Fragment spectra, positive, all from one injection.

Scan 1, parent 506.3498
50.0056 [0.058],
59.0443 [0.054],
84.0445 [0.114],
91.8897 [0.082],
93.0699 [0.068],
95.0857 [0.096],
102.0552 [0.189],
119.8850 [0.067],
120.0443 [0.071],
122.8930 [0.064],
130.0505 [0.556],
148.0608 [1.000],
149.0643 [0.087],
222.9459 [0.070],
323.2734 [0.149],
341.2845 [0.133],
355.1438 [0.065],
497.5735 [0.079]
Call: Tentatively glutamylolithocholic acid, CC(CCC(=O)NC(CCC(=O)O)C(=O)O)C1CCC2C3CCC4CC(O)CCC4(C)C3CCC12C or a related isomer (C29H47NO6, [M+H]+). Class: Steroids and steroid derivatives. Estimated probability 0.51. Elutes at 4.9 min.
Candidates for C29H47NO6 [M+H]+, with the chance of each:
- glutamylolithocholic acid, CC(CCC(=O)NC(CCC(=O)O)C(=O)O)C1CCC2C3CCC4CC(O)CCC4(C)C3CCC12C: 39%
- not listed: 61%
Peak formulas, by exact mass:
- 84.0445 C4H6NO+
- 93.0699 C7H9+
- 95.0857 C7H11+
- 102.0552 C4H8NO2+
- 120.0443 C7H6NO+
- 130.0505 C5H8NO3+
- 148.0608 C5H10NO4+
- 323.2734 C24H35+
- 341.2845 C24H37O+

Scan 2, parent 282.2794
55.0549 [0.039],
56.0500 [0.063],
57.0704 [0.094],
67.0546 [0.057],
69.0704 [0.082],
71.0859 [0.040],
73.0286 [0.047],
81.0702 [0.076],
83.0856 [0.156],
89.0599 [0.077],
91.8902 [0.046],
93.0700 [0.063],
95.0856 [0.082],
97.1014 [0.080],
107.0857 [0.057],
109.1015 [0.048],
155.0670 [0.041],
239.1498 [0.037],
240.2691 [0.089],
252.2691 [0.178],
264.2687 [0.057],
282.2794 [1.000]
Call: Tentatively 3-aminooctadec-4-ene-1,2-diol, CCCCCCCCCCCCCC=CC(N)C(O)CO or a related isomer (C18H37NO2, [M+H-H2O]+). This scan alone may not settle the call. Estimated probability 0.50. Elutes at 4.8 min.
Peak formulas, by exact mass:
- 55.0549 C4H7+
- 56.0500 C3H6N+
- 57.0704 C4H9+
- 67.0546 C5H7+
- 69.0704 C5H9+
- 71.0859 C5H11+
- 81.0702 C6H9+
- 83.0856 C6H11+
- 93.0700 C7H9+
- 95.0856 C7H11+
- 97.1014 C7H13+
- 107.0857 C8H11+
- 109.1015 C8H13+
- 240.2691 C16H34N+ (loss of C2H2O)
- 252.2691 C17H34N+ (loss of CH2O)
- 264.2687 C18H34N+ (loss of H2O)
- 282.2794 C18H36NO+ precursor

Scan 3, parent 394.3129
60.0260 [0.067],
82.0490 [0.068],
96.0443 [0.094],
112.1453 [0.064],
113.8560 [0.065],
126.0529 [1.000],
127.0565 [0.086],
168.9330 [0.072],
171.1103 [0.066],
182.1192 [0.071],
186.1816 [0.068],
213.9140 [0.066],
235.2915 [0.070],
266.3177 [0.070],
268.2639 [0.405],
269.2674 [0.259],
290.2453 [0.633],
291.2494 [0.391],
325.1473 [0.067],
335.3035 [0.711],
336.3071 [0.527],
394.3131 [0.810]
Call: Tentatively Myristamidopropyl betaine, CCCCCCCCCCCCCC(=O)NCCC[N+](C)(C)CC(=O)[O-] or a related isomer (C21H42N2O3, [M+Na]+). What was isolated is the M+1 isotope of that ion. Estimated probability 0.52. Elutes at 4.7 min.

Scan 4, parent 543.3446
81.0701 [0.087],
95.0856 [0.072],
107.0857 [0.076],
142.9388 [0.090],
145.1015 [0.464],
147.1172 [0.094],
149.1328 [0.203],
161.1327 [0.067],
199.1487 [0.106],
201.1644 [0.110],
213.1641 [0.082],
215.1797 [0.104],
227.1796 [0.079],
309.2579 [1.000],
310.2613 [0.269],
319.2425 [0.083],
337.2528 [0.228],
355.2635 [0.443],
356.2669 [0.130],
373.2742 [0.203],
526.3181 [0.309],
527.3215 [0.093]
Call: Ion formula probably C31H47N2O6+. Estimated probability 0.56. Elutes at 4.9 min.
Candidates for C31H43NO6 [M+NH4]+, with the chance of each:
- Cc1ccc(OC(=O)CCC(C)C2CCC3C4CCC5CC(O)CCC5(C)C4CC(=O)C23C)c([N+](=O)[O-])c1 (in silico): 6%
- CC(CCC(=O)Nc1ccc(O)c(C(=O)O)c1)C1CCC2C3CCC4CC(O)CCC4(C)C3CC(=O)C12C (in silico): 4%
- not listed: 90%
Peak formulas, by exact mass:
- 81.0701 C6H9+
- 95.0856 C7H11+
- 107.0857 C8H11+
- 145.1015 C11H13+
- 147.1172 C11H15+
- 149.1328 C11H17+
- 161.1327 C12H17+
- 199.1487 C15H19+
- 201.1644 C15H21+
- 213.1641 C16H21+
- 215.1797 C16H23+
- 227.1796 C17H23+
- 309.2579 C23H33+
- 319.2425 C24H31+
- 337.2528 C24H33O+
- 355.2635 C24H35O2+
- 373.2742 C24H37O3+
- 526.3181 C31H44NO6+ (loss of NH3)

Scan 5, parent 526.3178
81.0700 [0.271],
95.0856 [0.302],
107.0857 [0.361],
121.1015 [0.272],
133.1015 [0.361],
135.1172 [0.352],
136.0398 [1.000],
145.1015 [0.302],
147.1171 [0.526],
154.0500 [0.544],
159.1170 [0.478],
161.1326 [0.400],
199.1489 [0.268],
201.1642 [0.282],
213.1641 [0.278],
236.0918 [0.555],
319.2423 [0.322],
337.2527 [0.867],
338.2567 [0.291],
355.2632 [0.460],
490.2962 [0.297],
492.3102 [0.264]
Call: Ion formula probably C31H44NO6+. Estimated probability 0.80. Elutes at 4.7 min.
Peak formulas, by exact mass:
- 81.0700 C6H9+
- 95.0856 C7H11+
- 107.0857 C8H11+
- 121.1015 C9H13+
- 133.1015 C10H13+
- 135.1172 C10H15+
- 136.0398 C7H6NO2+
- 145.1015 C11H13+
- 147.1171 C11H15+
- 154.0500 C7H8NO3+
- 159.1170 C12H15+
- 161.1326 C12H17+
- 199.1489 C15H19+
- 201.1642 C15H21+
- 213.1641 C16H21+
- 236.0918 C12H14NO4+
- 319.2423 C24H31+
- 337.2527 C24H33O+
- 355.2632 C24H35O2+
- 490.2962 C31H40NO4+ (loss of 2 H2O)

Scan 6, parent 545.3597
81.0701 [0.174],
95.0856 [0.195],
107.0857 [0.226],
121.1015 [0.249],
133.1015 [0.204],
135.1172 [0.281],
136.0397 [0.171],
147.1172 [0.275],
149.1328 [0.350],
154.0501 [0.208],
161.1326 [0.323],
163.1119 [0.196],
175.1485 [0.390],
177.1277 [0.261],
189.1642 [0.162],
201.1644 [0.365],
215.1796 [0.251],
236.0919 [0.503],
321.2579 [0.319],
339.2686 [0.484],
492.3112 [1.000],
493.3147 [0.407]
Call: Tentatively CC(CCC(=O)Nc1ccc(O)c(C(=O)O)c1)C1CCC2C3C(O)CC4CC(O)CCC4(C)C3CCC12C or a related isomer (C31H45NO6, [M+NH4]+). Class: Steroids and steroid derivatives. Estimated probability 0.51. Elutes at 4.6 min.
Candidates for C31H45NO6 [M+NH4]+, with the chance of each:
- CC(CCC(=O)Nc1ccc(O)c(C(=O)O)c1)C1CCC2C3C(O)CC4CC(O)CCC4(C)C3CCC12C: 39%
- not listed: 61%
Peak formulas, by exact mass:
- 81.0701 C6H9+
- 95.0856 C7H11+
- 107.0857 C8H11+
- 121.1015 C9H13+
- 133.1015 C10H13+
- 135.1172 C10H15+
- 136.0397 C7H6NO2+
- 147.1172 C11H15+
- 149.1328 C11H17+
- 154.0501 C7H8NO3+
- 161.1326 C12H17+
- 163.1119 C11H15O+
- 175.1485 C13H19+
- 177.1277 C12H17O+
- 189.1642 C14H21+
- 201.1644 C15H21+
- 215.1796 C16H23+
- 236.0919 C12H14NO4+
- 321.2579 C24H33+
- 339.2686 C24H35O+
- 492.3112 C31H42NO4+ (loss of 2 H2O + NH3)

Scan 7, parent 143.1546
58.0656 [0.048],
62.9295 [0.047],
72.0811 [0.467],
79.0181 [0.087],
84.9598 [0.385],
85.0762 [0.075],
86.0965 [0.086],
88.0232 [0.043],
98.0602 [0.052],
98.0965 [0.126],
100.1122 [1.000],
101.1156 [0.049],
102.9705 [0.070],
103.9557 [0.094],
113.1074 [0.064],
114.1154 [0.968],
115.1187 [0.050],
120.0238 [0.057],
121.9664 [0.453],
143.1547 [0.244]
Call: C8H19N2+; most likely C8H18N2 as [M+H]+. No structure assigned. Estimated probability 0.73. Elutes at 4.7 min.
Peak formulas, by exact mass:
- 58.0656 C3H8N+ (loss of C5H11N)
- 72.0811 C4H10N+ (loss of C4H9N)
- 85.0762 C4H9N2+ (loss of C4H10)
- 86.0965 C5H12N+ (loss of C3H7N)
- 98.0965 C6H12N+ (loss of C2H7N)
- 100.1122 C6H14N+ (loss of C2H5N)
- 113.1074 C6H13N2+ (loss of C2H6)
- 143.1547 C8H19N2+ precursor

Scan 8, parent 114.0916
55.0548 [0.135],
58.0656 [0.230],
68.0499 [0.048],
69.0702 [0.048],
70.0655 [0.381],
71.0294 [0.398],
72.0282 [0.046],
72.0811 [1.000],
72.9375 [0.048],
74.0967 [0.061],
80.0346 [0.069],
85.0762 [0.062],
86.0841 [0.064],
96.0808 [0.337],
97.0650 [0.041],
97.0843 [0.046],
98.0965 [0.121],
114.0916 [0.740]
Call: C6H12NO+; most likely C6H11NO as [M+H]+. No structure assigned. Estimated probability 0.87. Elutes at 4.7 min.
Candidates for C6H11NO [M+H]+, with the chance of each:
- 3-iminohexan-2-one, CCCC(=N)C(C)=O: 8%
- 2-Acetylpyrrolidine, CC(=O)C1CCCN1: 5%
- 5-iminohexan-2-one, CC(=N)CCC(C)=O: 3%
- not listed: 84%
Peak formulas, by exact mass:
- 55.0548 C4H7+ (loss of C2H5NO)
- 58.0656 C3H8N+ (loss of C3H4O)
- 68.0499 C4H6N+ (loss of C2H6O)
- 69.0702 C5H9+ (loss of CH3NO)
- 70.0655 C4H8N+ (loss of C2H4O)
- 72.0811 C4H10N+ (loss of C2H2O)
- 96.0808 C6H10N+ (loss of H2O)
- 97.0650 C6H9O+ (loss of NH3)
- 114.0916 C6H12NO+ precursor

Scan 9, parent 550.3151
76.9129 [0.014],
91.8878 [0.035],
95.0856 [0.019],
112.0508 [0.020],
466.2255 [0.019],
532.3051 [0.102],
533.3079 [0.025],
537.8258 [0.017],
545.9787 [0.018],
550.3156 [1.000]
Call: Ion formula probably C31H45NNaO6+. This ion alone may not settle the call. Elutes at 4.6 min.

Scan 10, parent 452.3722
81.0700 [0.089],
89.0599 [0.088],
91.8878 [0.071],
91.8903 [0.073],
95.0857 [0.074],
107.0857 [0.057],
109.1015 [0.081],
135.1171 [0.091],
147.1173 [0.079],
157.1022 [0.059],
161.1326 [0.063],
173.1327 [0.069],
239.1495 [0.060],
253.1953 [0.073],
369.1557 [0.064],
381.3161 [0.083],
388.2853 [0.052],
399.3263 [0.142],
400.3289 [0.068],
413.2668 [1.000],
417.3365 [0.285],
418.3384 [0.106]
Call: Ion formula probably C27H50NO4+. Some main peaks are unassigned, so the spectrum may be mixed. Elutes at 4.6 min.

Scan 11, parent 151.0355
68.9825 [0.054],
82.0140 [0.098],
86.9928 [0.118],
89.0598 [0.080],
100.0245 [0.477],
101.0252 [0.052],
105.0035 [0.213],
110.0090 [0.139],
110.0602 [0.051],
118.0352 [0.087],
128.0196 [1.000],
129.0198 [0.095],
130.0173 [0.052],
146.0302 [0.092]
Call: Probably not a sample metabolite as such: magnesium adduct ion, MgC5H7N2O2+. Estimated probability 0.79. Elutes at 4.8 min.

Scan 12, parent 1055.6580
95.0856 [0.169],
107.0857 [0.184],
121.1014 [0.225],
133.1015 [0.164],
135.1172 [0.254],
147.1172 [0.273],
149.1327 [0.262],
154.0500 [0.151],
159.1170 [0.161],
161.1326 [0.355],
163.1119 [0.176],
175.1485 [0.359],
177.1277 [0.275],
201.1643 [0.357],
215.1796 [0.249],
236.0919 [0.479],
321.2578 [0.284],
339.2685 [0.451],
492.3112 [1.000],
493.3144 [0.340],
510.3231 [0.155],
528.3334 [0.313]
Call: Ion formula probably C62H91N2O12+. Class: Steroids and steroid derivatives. Estimated probability 0.86. Elutes at 4.6 min.
Candidates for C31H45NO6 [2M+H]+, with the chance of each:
- CC(CCC(=O)Nc1ccc(O)c(C(=O)O)c1)C1CCC2C3CCC4CC(O)CCC4(C)C3CC(O)C12C (in silico): 12%
- CC(CCC(=O)Nc1ccc(O)c(C(=O)O)c1)C1CCC2C3C(O)CC4CC(O)CCC4(C)C3CCC12C: 6%
- CC(CCC(=O)c1ccc(O)c(C(=O)O)c1N)C1CCC2C3C(O)CC4CC(O)CCC4(C)C3CCC12C: 4%
- not listed: 78%
Peak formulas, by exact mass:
- 95.0856 C7H11+
- 107.0857 C8H11+
- 121.1014 C9H13+
- 133.1015 C10H13+
- 135.1172 C10H15+
- 147.1172 C11H15+
- 149.1327 C11H17+
- 154.0500 C7H8NO3+
- 159.1170 C12H15+
- 161.1326 C12H17+
- 163.1119 C11H15O+
- 175.1485 C13H19+
- 177.1277 C12H17O+
- 201.1643 C15H21+
- 215.1796 C16H23+
- 236.0919 C12H14NO4+
- 321.2578 C24H33+
- 339.2685 C24H35O+
- 492.3112 C31H42NO4+
- 510.3231 C31H44NO5+

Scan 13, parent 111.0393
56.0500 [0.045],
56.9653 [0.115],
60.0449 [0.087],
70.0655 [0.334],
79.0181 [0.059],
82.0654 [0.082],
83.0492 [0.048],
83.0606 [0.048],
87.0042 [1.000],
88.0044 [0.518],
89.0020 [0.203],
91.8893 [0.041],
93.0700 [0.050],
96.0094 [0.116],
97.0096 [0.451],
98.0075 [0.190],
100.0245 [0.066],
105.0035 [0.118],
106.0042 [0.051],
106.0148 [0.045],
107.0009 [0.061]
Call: Low-mass fragments fit 60.0449 C2H6NO+. Elutes at 4.9 min.

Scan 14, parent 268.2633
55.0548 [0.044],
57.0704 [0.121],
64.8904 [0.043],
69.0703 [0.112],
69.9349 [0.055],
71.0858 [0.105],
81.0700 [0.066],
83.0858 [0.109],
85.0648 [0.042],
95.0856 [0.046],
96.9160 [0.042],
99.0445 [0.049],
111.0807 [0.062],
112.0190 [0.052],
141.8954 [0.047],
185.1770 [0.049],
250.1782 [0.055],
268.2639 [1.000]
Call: Ion formula probably C17H34NO+. Estimated probability 0.74. Elutes at 4.7 min.
Peak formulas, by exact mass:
- 55.0548 C4H7+
- 57.0704 C4H9+
- 69.0703 C5H9+
- 71.0858 C5H11+
- 81.0700 C6H9+
- 83.0858 C6H11+
- 85.0648 C5H9O+
- 95.0856 C7H11+
- 111.0807 C7H11O+
- 268.2639 C17H34NO+ precursor

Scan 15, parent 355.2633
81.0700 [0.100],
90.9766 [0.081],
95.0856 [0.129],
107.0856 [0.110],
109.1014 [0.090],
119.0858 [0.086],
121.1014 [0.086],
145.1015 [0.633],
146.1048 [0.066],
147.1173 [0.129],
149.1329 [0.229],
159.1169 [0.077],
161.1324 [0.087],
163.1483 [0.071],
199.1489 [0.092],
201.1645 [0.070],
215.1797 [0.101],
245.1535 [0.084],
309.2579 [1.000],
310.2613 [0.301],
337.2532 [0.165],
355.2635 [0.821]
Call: [M+H-2H2O]+ of C24H38O4, probably 12-Ketolithocholic acid, CC(CCC(=O)O)C1CCC2C3CCC4CC(O)CCC4(C)C3CC(=O)C12C. Class: Steroids and steroid derivatives. Estimated probability 0.71. Elutes at 4.6 min.
Candidates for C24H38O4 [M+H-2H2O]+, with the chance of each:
- 12-Ketolithocholic acid, CC(CCC(=O)O)C1CCC2C3CCC4CC(O)CCC4(C)C3CC(=O)C12C: 71%
- not listed: 29%
Peak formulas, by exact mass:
- 81.0700 C6H9+
- 95.0856 C7H11+
- 107.0856 C8H11+
- 109.1014 C8H13+
- 119.0858 C9H11+
- 121.1014 C9H13+
- 145.1015 C11H13+
- 147.1173 C11H15+
- 149.1329 C11H17+
- 159.1169 C12H15+
- 161.1324 C12H17+
- 163.1483 C12H19+
- 199.1489 C15H19+
- 201.1645 C15H21+
- 215.1797 C16H23+
- 245.1535 C16H21O2+
- 309.2579 C23H33+ (loss of CH2O2)
- 337.2532 C24H33O+ (loss of H2O)
- 355.2635 C24H35O2+ precursor

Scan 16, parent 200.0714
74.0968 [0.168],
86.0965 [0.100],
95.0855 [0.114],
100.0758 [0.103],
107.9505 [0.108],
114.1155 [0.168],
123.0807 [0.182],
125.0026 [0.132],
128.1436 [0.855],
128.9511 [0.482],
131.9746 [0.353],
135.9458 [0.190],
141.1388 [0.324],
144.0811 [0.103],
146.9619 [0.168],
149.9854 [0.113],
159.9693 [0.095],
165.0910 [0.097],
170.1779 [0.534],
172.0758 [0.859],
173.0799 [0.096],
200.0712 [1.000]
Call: Ion formula probably C12H10NO2+. This spectrum alone may not be enough to confirm it. Some main peaks are unassigned, so the spectrum may be mixed. Elutes at 4.9 min.

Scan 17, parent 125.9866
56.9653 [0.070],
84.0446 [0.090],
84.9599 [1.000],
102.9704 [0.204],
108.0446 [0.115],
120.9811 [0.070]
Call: Probably not a sample metabolite as such: calcium adduct ion, CaC3H4NO2+. Estimated probability 0.65. Elutes at 4.7 min.

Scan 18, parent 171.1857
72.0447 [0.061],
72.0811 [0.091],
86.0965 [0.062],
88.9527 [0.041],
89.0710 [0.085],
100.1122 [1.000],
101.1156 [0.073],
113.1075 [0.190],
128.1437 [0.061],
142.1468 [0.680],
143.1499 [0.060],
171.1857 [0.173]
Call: C10H23N2+; most likely C10H22N2 as [M+H]+. No structure assigned. Estimated probability 0.89. Elutes at 4.6 min.
Candidates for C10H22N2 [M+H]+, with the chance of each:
- N,N,N',N'-tetraethylethene-1,2-diamine, CCN(C=CN(CC)CC)CC: 17%
- not listed: 83%
Peak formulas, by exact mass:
- 72.0811 C4H10N+ (loss of C6H13N)
- 86.0965 C5H12N+ (loss of C5H11N)
- 100.1122 C6H14N+ (loss of C4H9N)
- 113.1075 C6H13N2+ (loss of C4H10)
- 128.1437 C8H18N+ (loss of C2H5N)
- 171.1857 C10H23N2+ precursor

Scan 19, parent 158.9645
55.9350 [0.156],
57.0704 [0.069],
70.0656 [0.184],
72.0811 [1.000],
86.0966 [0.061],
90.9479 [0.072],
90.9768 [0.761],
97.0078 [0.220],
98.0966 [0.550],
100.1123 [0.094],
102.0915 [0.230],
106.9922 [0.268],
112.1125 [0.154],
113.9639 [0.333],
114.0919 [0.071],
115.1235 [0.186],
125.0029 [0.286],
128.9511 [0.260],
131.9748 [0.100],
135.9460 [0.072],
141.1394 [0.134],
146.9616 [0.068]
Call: Reads as inorganic or metal-containing ion. This scan alone may not settle the call. Estimated probability 0.78. Elutes at 4.9 min.

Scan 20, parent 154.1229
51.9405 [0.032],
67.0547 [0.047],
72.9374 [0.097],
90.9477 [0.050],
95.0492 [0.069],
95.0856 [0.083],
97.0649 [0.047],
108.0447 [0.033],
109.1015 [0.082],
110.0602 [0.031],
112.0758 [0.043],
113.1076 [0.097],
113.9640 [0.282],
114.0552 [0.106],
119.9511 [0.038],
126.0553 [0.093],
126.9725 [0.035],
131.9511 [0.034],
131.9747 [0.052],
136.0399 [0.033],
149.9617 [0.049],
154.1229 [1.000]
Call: The ion is C9H16NO+. This scan alone may not settle the call. Elutes at 4.7 min.

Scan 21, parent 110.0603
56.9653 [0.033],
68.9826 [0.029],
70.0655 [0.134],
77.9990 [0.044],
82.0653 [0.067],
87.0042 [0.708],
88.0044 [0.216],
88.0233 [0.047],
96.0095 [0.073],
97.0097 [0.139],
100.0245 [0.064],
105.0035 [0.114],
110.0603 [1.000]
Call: Ion formula probably C6H8NO+. This spectrum alone may not be enough to confirm it. Some main peaks are unassigned, so the spectrum may be mixed. Elutes at 4.7 min.

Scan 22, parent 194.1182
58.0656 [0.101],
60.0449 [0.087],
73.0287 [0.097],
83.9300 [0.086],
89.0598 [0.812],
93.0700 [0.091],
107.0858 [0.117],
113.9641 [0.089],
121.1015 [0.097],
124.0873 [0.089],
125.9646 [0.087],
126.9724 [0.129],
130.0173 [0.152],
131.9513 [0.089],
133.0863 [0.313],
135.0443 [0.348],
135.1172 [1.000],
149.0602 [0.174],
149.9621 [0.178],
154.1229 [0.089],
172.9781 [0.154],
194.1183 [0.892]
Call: Ion formula probably C11H16NO2+. This scan alone may not settle the call. Estimated probability 0.78. Elutes at 4.6 min.
Candidates, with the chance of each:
- (3-carboxyphenyl)methyl-trimethylazanium, C[N+](C)(C)Cc1cccc(C(=O)O)c1 as [M]+: 24%
- (4-carboxyphenyl)methyl-trimethylazanium, C[N+](C)(C)Cc1ccc(C(=O)O)cc1 as [M]+: 13%
- 1,3-Benzodioxolylbutanamine, CCC(N)Cc1ccc2c(c1)OCO2 as [M+H]+: 5%
- not listed: 58%
Peak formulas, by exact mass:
- 58.0656 C3H8N+
- 60.0449 C2H6NO+
- 73.0287 C3H5O2+
- 93.0700 C7H9+
- 107.0858 C8H11+ (loss of C3H5NO2)
- 121.1015 C9H13+ (loss of C2H3NO2)
- 135.0443 C8H7O2+ (loss of C3H9N)
- 135.1172 C10H15+ (loss of CHNO2)
- 149.0602 C9H9O2+ (loss of C2H7N)
- 194.1183 C11H16NO2+ precursor

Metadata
Organism or sample type: Homo sapiens
Instrument: Q Exactive
Preparation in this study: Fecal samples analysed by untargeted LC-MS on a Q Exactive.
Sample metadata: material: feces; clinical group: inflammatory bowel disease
Title: IBD Stool Samples Metabolomics
